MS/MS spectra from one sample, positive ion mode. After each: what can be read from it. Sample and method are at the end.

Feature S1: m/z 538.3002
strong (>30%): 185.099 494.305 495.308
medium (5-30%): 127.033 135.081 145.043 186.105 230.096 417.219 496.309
Losses from the precursor: CO2 to 494.305. Low-mass fragments fit 135.081 C9H11O+. Eluted at 12.6 min.

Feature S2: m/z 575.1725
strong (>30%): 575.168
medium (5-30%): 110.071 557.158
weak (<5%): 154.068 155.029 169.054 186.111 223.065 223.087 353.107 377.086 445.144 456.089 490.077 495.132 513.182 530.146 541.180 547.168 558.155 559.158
Losses from the precursor: H2O to 557.158, H2S to 541.180, CH3NO to 530.146. Low-mass fragments fit 110.071 C5H8N3+. Eluted at 12.4 min.

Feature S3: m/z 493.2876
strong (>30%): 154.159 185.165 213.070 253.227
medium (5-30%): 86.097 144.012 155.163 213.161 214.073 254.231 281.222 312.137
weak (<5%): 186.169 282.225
Formula candidates: C25H41N4O4S+ (score 0.08, explains 82%). Low-mass fragments fit 154.159 C10H20N+, 86.097 C5H12N+. Eluted at 12.5 min.

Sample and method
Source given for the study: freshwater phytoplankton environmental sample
MS platform: impact
Study design: Phytoplankton and cyanopeptide profiles were studied in three hypertrophic fishponds sampled monthly from April to September. Plankton-net biomass extracts were analysed by LC-MS/MS and GNPS molecular networking.
This injection: extract: 75% methanol in water; material: plankton net biomass from pond surface water; method: C18 reversed-phase, ESI positive, Bruker Impact HD QTOF; setting: eutrophic fishpond
Title: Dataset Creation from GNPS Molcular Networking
Tags: cyanobacteria, cyanopeptides, eutrophication, harmful bloom
Accession: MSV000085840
